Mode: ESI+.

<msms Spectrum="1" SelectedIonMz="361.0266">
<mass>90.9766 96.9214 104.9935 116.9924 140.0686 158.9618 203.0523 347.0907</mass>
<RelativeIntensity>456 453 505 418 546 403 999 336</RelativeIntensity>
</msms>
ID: Reads as inorganic or metal-containing ion. A better scan would help confirm this. Estimated probability 0.78. Eluted at 14 s.

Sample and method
Source given for the study: food metagenome
Instrument: maXis
Study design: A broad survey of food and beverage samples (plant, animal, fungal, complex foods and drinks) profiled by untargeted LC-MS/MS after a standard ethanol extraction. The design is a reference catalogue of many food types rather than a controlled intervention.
Sample metadata: setting: solid material, frozen; material: Bread_multigrain; food category: food_source_complex; extract: ethanol-water (19:1); method: C18 reverse phase UHPLC, ESI positive, Bruker maXis impact HD
Title: GFOP - Food - Beverage - Data set 1
Tags: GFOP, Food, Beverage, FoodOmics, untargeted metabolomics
